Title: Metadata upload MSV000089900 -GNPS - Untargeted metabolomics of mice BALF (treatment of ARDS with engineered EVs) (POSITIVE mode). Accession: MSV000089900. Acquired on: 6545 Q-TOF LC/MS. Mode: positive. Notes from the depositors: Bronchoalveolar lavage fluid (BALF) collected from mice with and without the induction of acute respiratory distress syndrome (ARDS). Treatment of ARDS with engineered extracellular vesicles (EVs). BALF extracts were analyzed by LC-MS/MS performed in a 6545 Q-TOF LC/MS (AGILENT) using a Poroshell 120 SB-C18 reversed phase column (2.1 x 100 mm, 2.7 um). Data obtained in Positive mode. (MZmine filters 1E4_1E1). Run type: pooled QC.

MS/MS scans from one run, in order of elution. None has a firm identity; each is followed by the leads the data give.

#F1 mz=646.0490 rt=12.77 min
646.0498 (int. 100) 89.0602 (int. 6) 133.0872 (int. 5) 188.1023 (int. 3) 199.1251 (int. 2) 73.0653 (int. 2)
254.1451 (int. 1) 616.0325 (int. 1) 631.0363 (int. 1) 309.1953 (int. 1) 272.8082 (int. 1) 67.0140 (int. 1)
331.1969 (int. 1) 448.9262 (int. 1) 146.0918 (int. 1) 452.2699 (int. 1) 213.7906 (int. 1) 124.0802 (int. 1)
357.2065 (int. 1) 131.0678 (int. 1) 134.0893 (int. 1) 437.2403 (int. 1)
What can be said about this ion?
No confident formula. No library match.

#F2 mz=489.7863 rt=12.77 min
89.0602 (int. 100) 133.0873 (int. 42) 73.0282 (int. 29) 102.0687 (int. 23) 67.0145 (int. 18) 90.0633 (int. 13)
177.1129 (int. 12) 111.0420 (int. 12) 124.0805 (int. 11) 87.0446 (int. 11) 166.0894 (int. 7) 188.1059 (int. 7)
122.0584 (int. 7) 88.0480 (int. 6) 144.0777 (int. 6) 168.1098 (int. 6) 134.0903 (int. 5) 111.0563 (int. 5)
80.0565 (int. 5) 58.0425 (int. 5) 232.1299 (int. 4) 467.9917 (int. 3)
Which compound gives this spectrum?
No confident formula. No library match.

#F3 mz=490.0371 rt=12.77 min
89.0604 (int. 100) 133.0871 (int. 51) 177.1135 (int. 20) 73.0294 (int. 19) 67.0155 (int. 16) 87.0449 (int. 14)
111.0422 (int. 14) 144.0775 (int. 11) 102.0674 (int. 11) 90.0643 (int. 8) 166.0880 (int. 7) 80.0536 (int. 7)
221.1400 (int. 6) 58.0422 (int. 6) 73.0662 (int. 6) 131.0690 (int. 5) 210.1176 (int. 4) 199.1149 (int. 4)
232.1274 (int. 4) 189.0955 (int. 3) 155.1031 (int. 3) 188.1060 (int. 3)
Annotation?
No confident formula. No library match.

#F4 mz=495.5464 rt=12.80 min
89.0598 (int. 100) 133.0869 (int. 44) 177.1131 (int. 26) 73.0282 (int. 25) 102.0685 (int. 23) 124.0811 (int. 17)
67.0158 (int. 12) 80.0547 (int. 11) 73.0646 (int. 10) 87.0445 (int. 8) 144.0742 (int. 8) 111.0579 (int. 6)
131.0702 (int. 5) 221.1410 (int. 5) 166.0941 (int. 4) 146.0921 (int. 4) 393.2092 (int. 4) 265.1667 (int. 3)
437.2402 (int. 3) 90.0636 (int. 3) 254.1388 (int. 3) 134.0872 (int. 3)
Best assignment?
No confident formula. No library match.

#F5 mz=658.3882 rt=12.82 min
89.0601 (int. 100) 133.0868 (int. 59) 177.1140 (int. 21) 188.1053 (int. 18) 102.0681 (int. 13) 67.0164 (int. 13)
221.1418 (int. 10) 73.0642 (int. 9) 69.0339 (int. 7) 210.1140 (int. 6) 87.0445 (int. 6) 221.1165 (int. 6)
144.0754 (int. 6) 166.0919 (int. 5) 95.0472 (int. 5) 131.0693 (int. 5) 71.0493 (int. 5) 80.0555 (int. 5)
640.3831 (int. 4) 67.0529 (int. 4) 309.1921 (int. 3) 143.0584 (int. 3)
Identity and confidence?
No confident formula. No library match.

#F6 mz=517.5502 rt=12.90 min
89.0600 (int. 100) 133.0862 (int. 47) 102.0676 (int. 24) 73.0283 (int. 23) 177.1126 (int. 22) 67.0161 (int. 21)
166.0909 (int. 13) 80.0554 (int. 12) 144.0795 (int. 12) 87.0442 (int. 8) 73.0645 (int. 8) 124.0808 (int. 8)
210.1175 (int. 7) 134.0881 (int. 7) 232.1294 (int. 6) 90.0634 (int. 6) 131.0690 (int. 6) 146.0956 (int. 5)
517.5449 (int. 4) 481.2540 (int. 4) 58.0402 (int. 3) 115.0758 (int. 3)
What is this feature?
No confident formula. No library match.

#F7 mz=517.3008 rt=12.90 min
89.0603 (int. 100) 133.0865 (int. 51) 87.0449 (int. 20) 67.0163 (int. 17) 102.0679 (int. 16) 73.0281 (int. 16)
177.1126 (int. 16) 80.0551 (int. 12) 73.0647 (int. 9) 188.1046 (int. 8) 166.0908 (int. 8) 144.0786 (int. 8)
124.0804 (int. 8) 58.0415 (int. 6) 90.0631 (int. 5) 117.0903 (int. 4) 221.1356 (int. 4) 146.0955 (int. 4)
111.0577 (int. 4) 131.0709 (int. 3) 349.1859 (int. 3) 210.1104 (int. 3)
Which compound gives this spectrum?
No confident formula. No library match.

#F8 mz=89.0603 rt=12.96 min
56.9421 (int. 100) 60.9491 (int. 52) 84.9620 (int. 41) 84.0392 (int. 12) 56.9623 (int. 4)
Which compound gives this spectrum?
Best ion formula, uncertain: C4H9O2+. Some main peaks are unassigned, so the spectrum may be mixed.
